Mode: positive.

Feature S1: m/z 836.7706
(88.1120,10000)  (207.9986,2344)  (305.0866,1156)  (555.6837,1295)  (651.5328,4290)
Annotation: Best ion formula, uncertain: C52H102NO6+. This scan alone may not settle the call. Confidence 0.75. Retention 11.0 min. Energy setting: 23.

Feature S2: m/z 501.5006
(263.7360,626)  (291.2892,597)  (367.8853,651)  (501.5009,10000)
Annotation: The ion is C33H66NaO+. Another ion of the same compound would help confirm this. Retention 10.5 min. Energy setting: 23.

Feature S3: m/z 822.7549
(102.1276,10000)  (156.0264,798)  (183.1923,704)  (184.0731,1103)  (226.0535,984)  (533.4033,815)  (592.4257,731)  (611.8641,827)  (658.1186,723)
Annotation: Best ion formula, uncertain: C51H100NO6+. Confidence 0.78. Retention 10.5 min. Energy setting: 23.
Peak assignments: 184.0731 C9H12O4+•; 102.1276 C6H16N+

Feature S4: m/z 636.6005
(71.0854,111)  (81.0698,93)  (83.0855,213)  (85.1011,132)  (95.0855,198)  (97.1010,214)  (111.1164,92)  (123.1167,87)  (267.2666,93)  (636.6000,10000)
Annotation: Best ion formula, uncertain: C41H79O4+. Retention 9.9 min. Energy setting: 23.

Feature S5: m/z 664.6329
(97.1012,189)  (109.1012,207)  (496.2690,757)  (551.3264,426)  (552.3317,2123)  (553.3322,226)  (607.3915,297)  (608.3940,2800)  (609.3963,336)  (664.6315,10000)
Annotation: Formula: undetermined. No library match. Retention 10.4 min. Energy setting: 23.

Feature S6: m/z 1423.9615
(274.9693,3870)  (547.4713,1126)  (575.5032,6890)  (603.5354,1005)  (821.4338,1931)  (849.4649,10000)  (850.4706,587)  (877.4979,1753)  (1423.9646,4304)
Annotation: Best ion formula, uncertain: C77H142NaO17P2+. Some main peaks are unassigned, so the spectrum may be mixed. Retention 10.2 min. Energy setting: 23.

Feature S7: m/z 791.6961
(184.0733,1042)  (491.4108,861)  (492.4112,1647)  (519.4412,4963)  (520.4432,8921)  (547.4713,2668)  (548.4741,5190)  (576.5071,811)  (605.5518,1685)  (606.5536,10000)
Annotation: The ion is C49H92NO6+. The selected precursor is its M+1 isotope peak. Retention 10.7 min. Energy setting: 23.

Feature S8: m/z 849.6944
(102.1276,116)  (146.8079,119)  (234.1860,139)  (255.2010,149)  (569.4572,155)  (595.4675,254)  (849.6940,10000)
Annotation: Best ion formula, uncertain: C53H94NaO6+. This scan alone may not settle the call. Retention 11.3 min. Energy setting: 23.

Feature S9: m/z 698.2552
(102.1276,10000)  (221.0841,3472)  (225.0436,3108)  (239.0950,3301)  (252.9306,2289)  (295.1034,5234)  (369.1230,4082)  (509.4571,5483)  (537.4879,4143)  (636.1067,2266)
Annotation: Formula: undetermined. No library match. The spectrum may be mixed. Retention 11.2 min. Energy setting: 23.

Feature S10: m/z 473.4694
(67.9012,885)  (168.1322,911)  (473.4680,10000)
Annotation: The ion is C31H62NaO+. Another ion of the same compound would help confirm this. Retention 10.0 min. Energy setting: 23.

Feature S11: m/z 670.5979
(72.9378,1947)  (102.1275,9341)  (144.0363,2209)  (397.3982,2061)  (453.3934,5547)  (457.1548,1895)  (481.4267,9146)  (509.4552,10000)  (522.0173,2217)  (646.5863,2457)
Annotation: The ion is C40H80NO6+. Retention 11.4 min. Energy setting: 23.

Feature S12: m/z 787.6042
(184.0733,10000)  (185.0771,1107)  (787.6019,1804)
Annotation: The ion is C44H85NO8P+. Likely class: Glycerophospholipids. The selected precursor is its M+1 isotope peak. Confidence 0.98. Retention 9.7 min. Energy setting: 23.

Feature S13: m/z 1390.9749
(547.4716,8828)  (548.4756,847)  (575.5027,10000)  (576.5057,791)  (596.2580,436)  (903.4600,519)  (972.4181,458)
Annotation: Best ion formula, uncertain: C75H142NO17P2+. Some main peaks are unassigned, so the spectrum may be mixed. Retention 9.9 min. Energy setting: 23.

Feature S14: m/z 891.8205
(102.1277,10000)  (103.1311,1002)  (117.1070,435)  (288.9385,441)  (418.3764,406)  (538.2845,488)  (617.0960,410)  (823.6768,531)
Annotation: Best ion formula, uncertain: C56H108NO6+. The selected precursor is its M+1 isotope peak. Confidence 0.87. Retention 11.2 min. Energy setting: 23.

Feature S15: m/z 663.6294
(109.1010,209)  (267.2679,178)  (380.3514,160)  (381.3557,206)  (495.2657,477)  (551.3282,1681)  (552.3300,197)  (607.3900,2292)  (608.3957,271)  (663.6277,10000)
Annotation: Formula: undetermined. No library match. Retention 10.3 min. Energy setting: 23.

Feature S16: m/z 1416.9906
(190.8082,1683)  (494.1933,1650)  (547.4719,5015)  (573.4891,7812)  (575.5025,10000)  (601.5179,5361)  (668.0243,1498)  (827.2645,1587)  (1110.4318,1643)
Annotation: Best ion formula, uncertain: C77H144NO17P2+. Some main peaks are unassigned, so the spectrum may be mixed. Retention 10.0 min. Energy setting: 23.

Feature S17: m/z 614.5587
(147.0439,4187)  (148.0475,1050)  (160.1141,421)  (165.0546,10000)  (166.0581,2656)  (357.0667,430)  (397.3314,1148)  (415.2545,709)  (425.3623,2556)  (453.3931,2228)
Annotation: Ion C41H73O3+, likely [M+H]+ of C41H72O3; structure open. Likely class: Cinnamic acids and derivatives. The selected precursor is its M+1 isotope peak. Confidence 0.90. The spectrum may be mixed. Retention 10.3 min. Energy setting: 23.

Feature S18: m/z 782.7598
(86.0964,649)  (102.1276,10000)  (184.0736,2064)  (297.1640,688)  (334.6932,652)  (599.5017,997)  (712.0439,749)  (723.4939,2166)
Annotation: Best ion formula, uncertain: C49H100NO5+. Confidence 0.52. Retention 10.3 min. Energy setting: 23.

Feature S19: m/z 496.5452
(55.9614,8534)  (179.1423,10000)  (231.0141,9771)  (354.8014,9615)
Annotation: The ion is C33H70NO+. This scan alone may not settle the call. Some main peaks are unassigned, so the spectrum may be mixed. Retention 10.5 min. Energy setting: 23.

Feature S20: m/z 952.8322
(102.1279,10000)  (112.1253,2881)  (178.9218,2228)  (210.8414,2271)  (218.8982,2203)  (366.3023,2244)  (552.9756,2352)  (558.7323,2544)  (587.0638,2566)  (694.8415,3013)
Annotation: Best ion formula, uncertain: C61H110NO6+. Some main peaks are unassigned, so the spectrum may be mixed. Retention 11.5 min. Energy setting: 23.

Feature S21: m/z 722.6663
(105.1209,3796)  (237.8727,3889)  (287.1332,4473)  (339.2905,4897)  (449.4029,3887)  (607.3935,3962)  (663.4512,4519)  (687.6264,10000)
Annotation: Ion C45H88NO5+, likely [M+NH4]+ of C45H84O5; structure open. Retention 10.0 min. Energy setting: 23.

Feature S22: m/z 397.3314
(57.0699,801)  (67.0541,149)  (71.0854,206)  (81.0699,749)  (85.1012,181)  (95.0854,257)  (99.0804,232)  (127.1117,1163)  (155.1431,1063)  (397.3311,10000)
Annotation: The ion is C24H45O4+. Likely class: Fatty Acyls. Confidence 0.99. Retention 10.5 min. Energy setting: 23.
Structure candidates for C24H46O5 [M+H-H2O]+, most likely first: [2-(hydroxymethyl)-2-(octanoyloxymethyl)butyl] decanoate, CCCCCCCCCC(=O)OCC(CC)(CO)COC(=O)CCCCCCC 0.18; something else 0.82
Peak assignments: 397.3311 precursor; 155.1431 C10H19O+; 127.1117 C8H15O+; 99.0804 C6H11O+; 95.0854 C7H11+; 85.1012 C6H13+; 81.0699 C6H9+; 71.0854 C5H11+; 67.0541 C5H7+; 57.0699 C4H9+

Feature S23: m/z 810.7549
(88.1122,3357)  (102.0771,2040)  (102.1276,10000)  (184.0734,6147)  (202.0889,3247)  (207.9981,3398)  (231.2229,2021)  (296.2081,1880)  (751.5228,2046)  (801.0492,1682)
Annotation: Formula: undetermined. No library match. Retention 10.9 min. Energy setting: 23.

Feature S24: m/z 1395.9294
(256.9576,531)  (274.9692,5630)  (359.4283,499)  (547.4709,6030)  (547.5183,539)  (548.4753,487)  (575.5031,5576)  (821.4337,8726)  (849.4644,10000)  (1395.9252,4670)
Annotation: Best ion formula, uncertain: C75H138NaO17P2+. Another ion of the same compound would help confirm this. Some main peaks are unassigned, so the spectrum may be mixed. Retention 9.9 min. Energy setting: 23.

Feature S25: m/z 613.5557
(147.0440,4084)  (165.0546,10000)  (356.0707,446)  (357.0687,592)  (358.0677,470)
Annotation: Tentatively Randilongin, CCCCCCCCCCCCCCCCCCCCCCCCCCCCCCCCOC(=O)C=Cc1ccc(O)cc1 or a related isomer (C41H72O3, [M+H]+). Likely class: Cinnamic acids and derivatives. Confidence 0.50. Retention 10.3 min. Energy setting: 23.
Structure candidates for C41H72O3 [M+H]+, most likely first: Randilongin, CCCCCCCCCCCCCCCCCCCCCCCCCCCCCCCCOC(=O)C=Cc1ccc(O)cc1 0.50; hexadecyl (E)-3-(4-hexadecoxyphenyl)prop-2-enoate, CCCCCCCCCCCCCCCCOC(=O)C=Cc1ccc(OCCCCCCCCCCCCCCCC)cc1 0.05; something else 0.45
Peak assignments: 165.0546 C9H9O3+; 147.0440 C9H7O2+

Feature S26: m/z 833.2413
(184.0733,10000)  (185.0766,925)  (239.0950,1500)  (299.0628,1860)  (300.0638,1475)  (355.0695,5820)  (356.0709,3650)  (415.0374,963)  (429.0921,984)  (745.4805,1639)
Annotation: Reads as siloxane background ion. Confidence 0.95. Retention 10.1 min. Energy setting: 23.

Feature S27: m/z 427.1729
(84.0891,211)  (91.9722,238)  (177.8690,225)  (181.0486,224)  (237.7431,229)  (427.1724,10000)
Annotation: Best ion formula, uncertain: C22H28NaO7+. Retention 10.9 min. Energy setting: 23.

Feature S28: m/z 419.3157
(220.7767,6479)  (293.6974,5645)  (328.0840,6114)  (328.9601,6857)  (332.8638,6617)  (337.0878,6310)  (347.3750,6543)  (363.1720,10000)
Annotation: Best ion formula, uncertain: C26H43O4+. This scan alone may not settle the call. Some main peaks are unassigned, so the spectrum may be mixed. Retention 11.3 min. Energy setting: 23.

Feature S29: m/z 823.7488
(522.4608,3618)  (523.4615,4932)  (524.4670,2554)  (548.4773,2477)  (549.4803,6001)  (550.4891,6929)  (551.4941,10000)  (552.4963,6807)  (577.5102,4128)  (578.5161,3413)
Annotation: Best ion formula, uncertain: C50H99N2O6+. Another ion of the same compound would help confirm this. Retention 11.5 min. Energy setting: 23.

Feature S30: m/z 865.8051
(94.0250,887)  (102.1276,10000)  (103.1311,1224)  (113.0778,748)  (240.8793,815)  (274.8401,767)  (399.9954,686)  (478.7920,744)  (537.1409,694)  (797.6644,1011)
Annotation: The ion is C54H106NO6+. The selected precursor is its M+1 isotope peak. Confidence 0.95. Retention 11.2 min. Energy setting: 23.

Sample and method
Organism or sample type: Homo sapiens
MS platform: Thermo Orbitrap Exploris 240
Sample: time: 72 hours post infection; material: cultured fibroblast cells; strain: HFF-hTERT fibroblasts; treatment: mock infection; infection status: Uninfected
Project: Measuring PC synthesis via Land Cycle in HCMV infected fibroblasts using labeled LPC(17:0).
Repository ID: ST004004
